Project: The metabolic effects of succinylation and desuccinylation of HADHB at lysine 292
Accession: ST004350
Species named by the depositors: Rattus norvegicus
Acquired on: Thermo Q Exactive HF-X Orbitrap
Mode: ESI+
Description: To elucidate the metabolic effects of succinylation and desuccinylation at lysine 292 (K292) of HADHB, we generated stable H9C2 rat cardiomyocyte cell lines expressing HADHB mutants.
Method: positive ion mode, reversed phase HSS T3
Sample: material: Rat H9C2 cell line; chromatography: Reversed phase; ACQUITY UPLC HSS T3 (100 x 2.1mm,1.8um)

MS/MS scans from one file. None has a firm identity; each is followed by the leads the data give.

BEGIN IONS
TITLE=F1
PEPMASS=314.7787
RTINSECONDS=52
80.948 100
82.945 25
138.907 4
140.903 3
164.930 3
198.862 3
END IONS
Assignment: Reads as inorganic or metal-containing ion. Confidence 0.80.

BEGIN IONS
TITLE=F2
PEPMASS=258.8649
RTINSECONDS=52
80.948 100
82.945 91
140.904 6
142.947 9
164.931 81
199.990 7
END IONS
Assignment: Reads as inorganic or metal-containing ion. Confidence 0.80.

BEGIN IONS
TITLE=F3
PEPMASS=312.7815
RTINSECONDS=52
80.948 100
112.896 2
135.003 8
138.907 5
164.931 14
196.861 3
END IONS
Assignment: Reads as inorganic or metal-containing ion. Confidence 0.80.

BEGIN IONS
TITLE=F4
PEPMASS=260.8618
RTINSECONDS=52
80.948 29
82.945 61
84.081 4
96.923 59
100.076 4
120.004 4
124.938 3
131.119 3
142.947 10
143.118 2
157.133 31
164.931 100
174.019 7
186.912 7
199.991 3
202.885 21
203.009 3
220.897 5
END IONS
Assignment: Reads as inorganic or metal-containing ion. Confidence 0.80.

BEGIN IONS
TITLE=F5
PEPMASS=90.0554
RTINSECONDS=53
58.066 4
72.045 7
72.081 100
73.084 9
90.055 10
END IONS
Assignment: Fragments with one fitting formula: 72.045 C3H6NO+. Formula: undetermined. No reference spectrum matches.

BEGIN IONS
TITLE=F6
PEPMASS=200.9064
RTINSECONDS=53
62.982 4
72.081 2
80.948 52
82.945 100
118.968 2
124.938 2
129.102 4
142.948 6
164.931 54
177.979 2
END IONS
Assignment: Reads as inorganic or metal-containing ion. Confidence 0.80.

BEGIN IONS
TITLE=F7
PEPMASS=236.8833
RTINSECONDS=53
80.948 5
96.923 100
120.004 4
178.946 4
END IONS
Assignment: Reads as inorganic or metal-containing ion. Confidence 0.80.

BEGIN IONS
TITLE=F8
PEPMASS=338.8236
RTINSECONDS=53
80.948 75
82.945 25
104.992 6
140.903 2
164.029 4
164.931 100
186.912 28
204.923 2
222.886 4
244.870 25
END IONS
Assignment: Reads as inorganic or metal-containing ion. Confidence 0.80.

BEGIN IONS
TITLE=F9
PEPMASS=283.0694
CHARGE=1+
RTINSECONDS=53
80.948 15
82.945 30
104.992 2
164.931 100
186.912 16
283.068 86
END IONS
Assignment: Reads as inorganic or metal-containing ion. Confidence 0.80.

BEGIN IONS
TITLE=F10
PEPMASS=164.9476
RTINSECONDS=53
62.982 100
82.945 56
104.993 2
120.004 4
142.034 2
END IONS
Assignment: Reads as inorganic or metal-containing ion. Confidence 0.80.

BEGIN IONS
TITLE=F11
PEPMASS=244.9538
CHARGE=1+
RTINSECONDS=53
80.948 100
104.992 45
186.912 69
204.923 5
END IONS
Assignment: Reads as inorganic or metal-containing ion. Confidence 0.80.

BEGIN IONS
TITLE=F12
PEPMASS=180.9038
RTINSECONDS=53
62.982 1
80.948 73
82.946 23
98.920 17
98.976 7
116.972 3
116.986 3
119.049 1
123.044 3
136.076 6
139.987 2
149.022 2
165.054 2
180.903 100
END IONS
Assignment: Reads as inorganic or metal-containing ion. Confidence 0.80.

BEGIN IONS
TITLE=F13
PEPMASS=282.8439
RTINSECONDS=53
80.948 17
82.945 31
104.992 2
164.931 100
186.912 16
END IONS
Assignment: Reads as inorganic or metal-containing ion. Confidence 0.80.

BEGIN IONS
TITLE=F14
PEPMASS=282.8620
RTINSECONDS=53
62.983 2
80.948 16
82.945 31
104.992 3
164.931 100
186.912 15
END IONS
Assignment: Reads as inorganic or metal-containing ion. Confidence 0.80.

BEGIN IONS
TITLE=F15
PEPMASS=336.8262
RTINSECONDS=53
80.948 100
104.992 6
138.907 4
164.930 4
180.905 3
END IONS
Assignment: Reads as inorganic or metal-containing ion. Confidence 0.80.

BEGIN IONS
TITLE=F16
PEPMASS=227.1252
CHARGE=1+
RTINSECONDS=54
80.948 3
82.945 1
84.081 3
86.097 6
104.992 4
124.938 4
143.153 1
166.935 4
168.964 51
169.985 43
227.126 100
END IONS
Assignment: Ion formula probably C8H15N6O2+. This ion alone may not settle the call.

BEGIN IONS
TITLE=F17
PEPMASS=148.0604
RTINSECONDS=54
58.066 3
59.069 3
72.081 29
73.084 34
84.045 100 C4H6NO+ (loss of CH2O2 + H2O)
84.082 8
85.048 4
85.085 3
93.034 2
102.055 32 C4H8NO2+ (loss of CH2O2)
113.115 12
121.029 6
130.050 29 C5H8NO3+ (loss of H2O)
130.087 2
130.143 7
131.053 3
148.060 6 precursor
END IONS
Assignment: [M+H]+ of C5H9NO4, probably glutamic acid, NC(CCC(=O)O)C(=O)O. Likely class: Carboxylic acids and derivatives. Confidence 0.76.
Ranked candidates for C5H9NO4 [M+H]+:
glutamic acid, NC(CCC(=O)O)C(=O)O: 0.76
4-amino-4-formyloxybutanoic acid, NC(CCC(=O)O)OC=O: 0.05
4,5-dihydroxypyrrolidine-2-carboxylic acid, O=C(O)C1CC(O)C(O)N1: 0.03
none of these: 0.16

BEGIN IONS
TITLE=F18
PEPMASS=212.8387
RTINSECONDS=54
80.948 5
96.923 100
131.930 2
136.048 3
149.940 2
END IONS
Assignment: Likely salt cluster ion: Cl3Na3K+. Confidence 0.97.

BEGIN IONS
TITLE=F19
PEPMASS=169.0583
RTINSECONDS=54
72.938 5
97.970 9
110.071 9
113.963 41
124.037 7 C4H7NNaO2+ (loss of CH3NO)
124.086 4
125.040 7
127.979 12
128.950 9
131.974 4
134.060 5
145.989 5
151.048 100 C5H8N2NaO2+ (loss of H2O)
152.032 45 C5H7NNaO3+ (loss of NH3)
152.070 23
153.035 13
169.059 17 precursor
END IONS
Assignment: [M+Na]+ of C5H10N2O3, probably Glutamine, NC(=O)CCC(N)C(=O)O. Likely class: Carboxylic acids and derivatives. This scan alone may not settle the call. Confidence 0.87.
Ranked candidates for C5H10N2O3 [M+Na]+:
Glutamine, NC(=O)CCC(N)C(=O)O: 0.87
none of these: 0.13

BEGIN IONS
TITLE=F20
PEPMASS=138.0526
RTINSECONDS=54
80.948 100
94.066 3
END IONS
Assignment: Ion formula C5H9NNaO2+; adduct and structure open. This ion alone may not settle the call. Some main peaks are unassigned, so the spectrum may be mixed.

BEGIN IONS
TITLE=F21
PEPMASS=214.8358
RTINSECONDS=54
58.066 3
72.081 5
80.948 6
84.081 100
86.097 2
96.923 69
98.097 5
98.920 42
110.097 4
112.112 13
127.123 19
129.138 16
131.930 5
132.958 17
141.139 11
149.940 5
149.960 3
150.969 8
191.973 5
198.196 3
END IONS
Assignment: Formula: undetermined. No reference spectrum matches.

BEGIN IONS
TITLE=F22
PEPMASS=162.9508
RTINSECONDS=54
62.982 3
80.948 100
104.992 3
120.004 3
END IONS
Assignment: Reads as inorganic or metal-containing ion. Confidence 0.80.
